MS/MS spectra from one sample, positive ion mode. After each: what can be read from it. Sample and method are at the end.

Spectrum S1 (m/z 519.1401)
84.0446 9 C4H6NO+
129.0658 11 C5H9N2O2+
130.0499 29 C5H8NO3+
162.0220 9 C5H8NO3S+
171.0111 100 C7H7O3S+
177.0329 67
179.0160 9 C9H7O2S+
179.0485 18
196.0429 44 C9H10NO2S+
197.0272 15 C9H9O3S+
198.0219 26 C8H8NO3S+
210.0219 19 C9H8NO3S+
251.0484 20
299.0708 12 C12H15N2O5S+
300.0529 15
317.0807 26 C12H17N2O6S+
371.0906 20 C15H19N2O7S+
446.1234 18 C17H24N3O9S+ (loss of C2H3NO2)
Assignment: C19H27N4O11S+; most likely C19H26N4O11S as [M+H]+. No structure assigned. (p = 0.81). Eluted at 0.5 min.

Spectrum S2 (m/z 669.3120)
84.0808 9 C5H10N+
98.0965 55 C6H12N+
100.0758 6 C5H10NO+
112.1123 13 C7H14N+
129.1384 12 C7H17N2+
130.9875 6
155.1173 48 C8H15N2O+
169.1338 9 C9H17N2O+
212.1761 7 C11H22N3O+
214.1918 36 C11H24N3O+
229.2030 25 C11H25N4O+
265.0850 12 C15H11N3O2+•
493.2803 11
669.3141 100 C34H45N4O10+ (precursor)
Assignment: C34H45N4O10+; most likely C34H44N4O10 as [M+H]+. No structure assigned. (p = 0.74). Eluted at 0.6 min.

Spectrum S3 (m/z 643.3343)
84.0810 14 C5H10N+
98.0966 15 C6H12N+
100.0756 7 C5H10NO+
112.1122 13 C7H14N+
129.1388 6 C7H17N2+
155.1184 5 C8H15N2O+
214.1911 7 C11H24N3O+
347.0909 7 C21H15O5+
560.2816 5
589.3022 7 C33H41N4O6+ (loss of 3 H2O)
607.3125 23 C33H43N4O7+ (loss of 2 H2O)
625.3243 100 C33H45N4O8+ (loss of H2O)
643.3345 32 C33H47N4O9+ (precursor)
Assignment: Ion formula probably C33H47N4O9+. (p = 0.66). Eluted at 0.7 min.

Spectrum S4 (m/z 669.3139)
84.0810 17 C5H10N+
98.0964 92 C6H12N+
100.0758 29 C5H10NO+
112.1120 22 C7H14N+
113.0709 5 C5H9N2O+
129.1385 19 C7H17N2+
155.1180 28 C8H15N2O+
169.1340 8 C9H17N2O+
171.1499 8 C9H19N2O+
214.1914 41 C11H24N3O+
229.2035 12
253.0872 6
265.0856 14 C17H13O3+
322.1402 4 C15H20N3O5+
440.7838 4
493.2788 15
644.4000 5
669.3124 100 C34H45N4O10+ (precursor)
Assignment: C34H45N4O10+; most likely C34H44N4O10 as [M+H]+. No structure assigned. (p = 0.74). Eluted at 0.7 min.

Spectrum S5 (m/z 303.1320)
81.0338 4 C5H5O+
99.0434 3 C5H7O2+
100.0757 77 C5H10NO+
101.0598 29 C5H9O2+
213.0393 8
244.0582 26 C11H11NNaO4+ (loss of C3H9N)
303.1320 100 C14H20N2NaO4+ (precursor)
Assignment: Ion formula probably C14H20N2NaO4+. This scan alone may not settle the call. (p = 0.69). Eluted at 0.7 min.

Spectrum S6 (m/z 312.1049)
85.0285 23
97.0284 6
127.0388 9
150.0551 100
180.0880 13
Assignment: Low-mass fragments fit 127.0388 C6H7O3+, 97.0284 C5H5O2+, 85.0285 C4H5O2+. Formula candidates: C12H19NNaO7+ 0.26. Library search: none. Eluted at 0.7 min.

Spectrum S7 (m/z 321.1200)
81.0337 52 C5H5O+
85.0285 50 C4H5O2+
87.0078 7 C3H3O3+
97.0283 26 C5H5O2+
99.0440 45 C5H7O2+
101.0599 65 C5H9O2+
109.0285 63 C6H5O2+
127.0391 100 C6H7O3+
141.0915 4 C8H13O2+
199.0961 6 C10H15O4+
213.0393 5
231.0501 21 C9H11O7+ (loss of C4H10O2)
285.0956 7
Assignment: C13H21O9+; most likely C13H20O9 as [M+H]+. No structure assigned. (p = 0.81). Eluted at 0.7 min.

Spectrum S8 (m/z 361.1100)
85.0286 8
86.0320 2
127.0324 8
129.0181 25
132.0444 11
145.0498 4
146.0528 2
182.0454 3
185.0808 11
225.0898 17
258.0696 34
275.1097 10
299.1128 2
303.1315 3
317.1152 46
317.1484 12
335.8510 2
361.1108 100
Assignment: Ion formula probably C13H22NaO10+. This scan alone may not settle the call. Eluted at 0.7 min.

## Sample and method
Organism: Zea mays, Bacillus subtilis
Mass spectrometer: Q-Exactive
Preparation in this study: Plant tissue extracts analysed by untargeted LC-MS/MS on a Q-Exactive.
Material: sprout
Time: time point T3
Study: Corn Time Laps II
Keywords: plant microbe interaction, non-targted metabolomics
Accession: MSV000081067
